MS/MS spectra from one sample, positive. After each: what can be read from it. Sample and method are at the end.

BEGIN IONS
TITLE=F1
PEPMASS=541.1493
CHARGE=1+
121.028 7 C7H5O2+
255.065 40 C15H11O4+
269.081 53 C16H13O4+
281.081 100 C17H13O4+
285.075 16 C16H13O5+
295.096 4 C18H15O4+
383.092 15
384.099 28
401.102 5 C24H17O6+ loss of C7H8O3
405.097 14
523.130 5
541.148 13 C31H25O9+ precursor
END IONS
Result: Ion formula probably C31H25O9+. This scan alone may not settle the call. Confidence 0.74. It comes off at 645 s.

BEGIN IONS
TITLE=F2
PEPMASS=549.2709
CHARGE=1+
113.055 3
127.039 5 C6H7O3+
135.044 100 C8H7O2+
255.210 6 C19H27+
283.202 3
301.070 4
301.105 5 C17H17O5+
341.066 3
371.092 7
END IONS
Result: Ion formula probably C29H41O10+. This scan alone may not settle the call. Confidence 0.73. It comes off at 646 s.

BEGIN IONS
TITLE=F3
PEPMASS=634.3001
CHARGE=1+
109.101 10 C8H13+
125.096 11 C8H13O+
130.050 11 C5H8NO3+
144.010 13 C5H6NO2S+
145.061 8 C5H9N2O3+
151.111 8 C10H15O+
162.021 74 C5H8NO3S+
165.090 12 C10H13O2+
171.101 20 C9H15O3+
173.117 11 C9H17O3+
177.033 15
179.048 88
189.112 8 C9H17O4+
212.110 12 C11H18NOS+
231.042 11
233.059 69
245.060 8 C17H9O2+
245.190 24 C17H25O+
250.126 34 C14H20NOS+
252.105 8 C13H18NO2S+
263.200 21 C17H27O2+
268.136 100 C14H22NO2S+
273.186 10
291.195 93 C18H27O3+
305.156 8 C18H25O2S+
308.091 11
323.167 15 C18H27O3S+
325.158 34 C24H21O+
327.137 15
348.199 22 C20H30NO2S+
349.182 9 C20H29O3S+
366.210 63
371.164 60
384.221 9 C16H34NO9+
451.225 12 C23H35N2O5S+ loss of C5H13NO6
469.237 18 C19H37N2O11+ loss of C9H11NS
END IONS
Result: Ion C28H48N3O11S+, likely [M+H]+ of C28H47N3O11S; structure open. Likely class: Carboxylic acids and derivatives. Confidence 0.83. It comes off at 648 s.

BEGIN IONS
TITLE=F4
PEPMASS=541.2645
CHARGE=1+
95.085 9 C7H11+
107.085 7 C8H11+
113.095 8 C7H13O+
119.085 9 C9H11+
121.028 8 C7H5O2+
121.101 12 C9H13+
133.100 10 C10H13+
135.080 9 C9H11O+
135.116 10 C10H15+
137.096 25 C9H13O+
145.101 8 C11H13+
147.116 8 C11H15+
159.116 14 C12H15+
163.111 14 C11H15O+
165.091 16 C10H13O2+
173.132 27 C13H17+
175.147 10 C13H19+
189.127 7 C13H17O+
199.148 14 C15H19+
201.127 14 C14H17O+
215.143 7 C15H19O+
215.179 8 C16H23+
217.158 13 C15H21O+
219.138 7 C14H19O2+
255.065 40 C15H11O4+
257.190 39 C18H25O+
269.081 61 C16H13O4+
271.060 47 C15H11O5+
275.200 57 C18H27O2+
281.081 100 C17H13O4+
285.076 14
383.091 16
384.100 29
405.098 7
415.082 33
416.089 28
END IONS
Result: Ion formula probably C27H41O11+. Confidence 0.81. It comes off at 649 s.

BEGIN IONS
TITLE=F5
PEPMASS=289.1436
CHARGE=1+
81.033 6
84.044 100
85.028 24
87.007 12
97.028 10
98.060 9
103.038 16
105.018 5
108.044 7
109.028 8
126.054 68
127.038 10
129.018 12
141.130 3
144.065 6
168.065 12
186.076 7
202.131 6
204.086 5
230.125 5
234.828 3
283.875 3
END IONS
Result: Composition C17H21O4+; not identified further. This scan alone may not settle the call. Much of the strong signal is not assigned to this ion. It comes off at 650 s.

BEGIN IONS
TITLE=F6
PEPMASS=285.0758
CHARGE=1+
130.929 1
242.057 13 C14H10O4+•
269.288 1
270.052 25 C15H10O5+•
285.076 100 C16H13O5+ precursor
END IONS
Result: Ion C16H13O5+, likely [M+H]+ of C16H12O5; structure open. Confidence 0.89. It comes off at 650 s.
Structure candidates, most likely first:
- 2-(3-hydroxy-4-methoxyphenyl)chromenylium-5,7-diol, COc1ccc(-c2ccc3c(O)cc(O)cc3[o+]2)cc1O as [M]+ (0.18)
- Obtusifolin, COc1c(O)c(C)cc2c1C(=O)c1c(O)cccc1C2=O as [M+H]+ (0.08)
- something else (0.74)

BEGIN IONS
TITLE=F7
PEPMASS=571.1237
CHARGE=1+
137.023 3
285.075 23 C16H13O5+
311.054 3
351.051 7
375.086 4
401.065 8 C23H13O7+ loss of C8H10O4
402.074 4
417.096 23 C24H17O7+ loss of C7H6O4
435.105 7 C24H19O8+ loss of C7H4O3
476.090 3
521.088 6
522.095 5
535.105 4
553.112 100 C31H21O10+ loss of H2O
END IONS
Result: Ion C31H23O11+, likely [M+H]+ of C31H22O11; structure open. Confidence 0.87. It comes off at 650 s.

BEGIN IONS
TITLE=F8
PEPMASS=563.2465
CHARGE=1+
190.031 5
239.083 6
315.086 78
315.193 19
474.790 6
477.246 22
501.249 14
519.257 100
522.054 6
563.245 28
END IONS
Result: Ion C27H40NaO11+, likely [M+Na]+ of C27H40O11; structure open. It comes off at 651 s.

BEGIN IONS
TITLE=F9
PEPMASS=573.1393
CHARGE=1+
121.028 5 C7H5O2+
137.023 10 C7H5O3+
151.038 4 C8H7O3+
151.076 4
271.060 61 C15H11O5+
285.075 38 C16H13O5+
297.076 100 C17H13O5+
415.081 34
416.089 36
417.095 10
421.092 48
433.091 15 C24H17O8+ loss of C7H8O3
452.115 5
463.351 5
555.128 37 C31H23O10+ loss of H2O
573.139 28 C31H25O11+ precursor
END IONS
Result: Ion formula probably C31H25O11+. This scan alone may not settle the call. Confidence 0.70. It comes off at 653 s.

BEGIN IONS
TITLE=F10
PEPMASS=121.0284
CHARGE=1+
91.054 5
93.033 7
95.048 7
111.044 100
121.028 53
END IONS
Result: Composition C7H5O2+; not identified further. It comes off at 655 s.

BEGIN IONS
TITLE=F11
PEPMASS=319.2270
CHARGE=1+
84.889 5
95.085 9 C7H11+
99.891 5
105.070 9 C8H9+
107.085 7 C8H11+
109.101 8 C8H13+
119.085 6 C9H11+
133.101 6 C10H13+ loss of C10H18O3
135.117 7 C10H15+ loss of C10H16O3
145.101 10 C11H13+ loss of C9H18O3
147.117 16 C11H15+ loss of C9H16O3
149.132 8 C11H17+ loss of C9H14O3
153.018 10
156.977 6
159.117 13 C12H15+ loss of C8H16O3
161.132 16 C12H17+ loss of C8H14O3
171.118 7
173.132 15 C13H17+ loss of C7H14O3
185.132 9 C14H17+ loss of C6H14O3
191.143 9 C13H19O+ loss of C7H12O2
199.148 20 C15H19+ loss of C5H12O3
213.164 13
217.159 9 C15H21O+ loss of C5H10O2
227.180 7 C17H23+ loss of C3H8O3
255.210 100 C19H27+ loss of CH2O2 + H2O
273.221 65
283.206 6
286.048 8
301.215 11 C20H29O2+ loss of H2O
END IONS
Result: Ion C20H31O3+, likely [M+H]+ of C20H30O3; structure open. Confidence 0.75. It comes off at 659 s.
Structure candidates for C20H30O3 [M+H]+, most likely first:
- Isosteviol, CC12CCC3C(CCC4C(C)(C(=O)O)CCCC34C)(CC1=O)C2 (0.12)
- Steviol, C=C1CC23CCC4C(C)(C(=O)O)CCCC4(C)C2CCC1(O)C3 (0.04)
- something else (0.84)

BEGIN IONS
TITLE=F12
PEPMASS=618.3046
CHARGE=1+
142.077 6
153.018 7 C7H5O4+
157.101 17 C12H13+
159.081 6 C11H11O+
172.089 5 C7H14N3S+
185.096 45 C13H13O+
187.112 11
203.106 7 C13H15O2+
213.091 100 C14H13O2+
231.102 5 C14H15O3+
402.207 5 C14H32N3O10+
402.434 4
539.592 4
END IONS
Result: Ion formula probably C28H48N3O10S+. Another ion of the same compound would help confirm this. Confidence 0.52. It comes off at 663 s.

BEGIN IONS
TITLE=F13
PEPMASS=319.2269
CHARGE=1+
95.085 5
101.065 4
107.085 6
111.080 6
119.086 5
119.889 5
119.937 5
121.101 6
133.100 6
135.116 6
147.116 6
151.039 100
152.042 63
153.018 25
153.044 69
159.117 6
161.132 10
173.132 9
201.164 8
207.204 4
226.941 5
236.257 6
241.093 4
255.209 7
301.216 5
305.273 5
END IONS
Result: Ion C20H31O3+, likely [M+H]+ of C20H30O3; structure open. Much of the strong signal is not assigned to this ion. It comes off at 663 s.

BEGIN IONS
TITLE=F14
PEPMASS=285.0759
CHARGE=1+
95.085 2
225.129 2
242.057 16 C14H10O4+•
270.052 23 C15H10O5+•
285.076 100 C16H13O5+ precursor
END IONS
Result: Ion C16H13O5+, likely [M+H]+ of C16H12O5; structure open. Confidence 0.88. It comes off at 678 s.
Structure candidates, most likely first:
- 2-(3-hydroxy-4-methoxyphenyl)chromenylium-5,7-diol, COc1ccc(-c2ccc3c(O)cc(O)cc3[o+]2)cc1O as [M]+ (0.14)
- Obtusifolin, COc1c(O)c(C)cc2c1C(=O)c1c(O)cccc1C2=O as [M+H]+ (0.09)
- something else (0.77)

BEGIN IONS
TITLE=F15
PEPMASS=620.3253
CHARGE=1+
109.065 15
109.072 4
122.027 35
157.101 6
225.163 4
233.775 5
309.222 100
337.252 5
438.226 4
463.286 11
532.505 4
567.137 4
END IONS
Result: Ion formula probably C33H50NO8S+. It comes off at 688 s.

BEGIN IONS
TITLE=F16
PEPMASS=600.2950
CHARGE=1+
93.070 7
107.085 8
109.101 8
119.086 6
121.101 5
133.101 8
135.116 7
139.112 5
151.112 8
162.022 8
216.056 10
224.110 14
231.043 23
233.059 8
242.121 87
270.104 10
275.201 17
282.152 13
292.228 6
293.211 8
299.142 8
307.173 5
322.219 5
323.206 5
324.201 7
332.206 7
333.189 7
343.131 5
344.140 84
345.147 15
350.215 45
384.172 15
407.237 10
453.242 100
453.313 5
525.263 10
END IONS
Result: Low-mass fragments fit 151.112 C10H15O+, 135.116 C10H15+, 133.101 C10H13+, 121.101 C9H13+, 109.101 C8H13+, 107.085 C8H11+, 93.070 C7H9+. No confident formula. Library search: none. It comes off at 689 s.

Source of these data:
Mass spectrometer: Orbitrap Fusion
Preparation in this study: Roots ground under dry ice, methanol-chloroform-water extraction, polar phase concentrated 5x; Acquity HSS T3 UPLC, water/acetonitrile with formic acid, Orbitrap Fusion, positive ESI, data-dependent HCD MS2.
Sample: run type: pooled QC; method: HSS T3 reversed-phase LC, positive ESI, Orbitrap Fusion
Dataset: Sorghum Root Metabolomics
MassIVE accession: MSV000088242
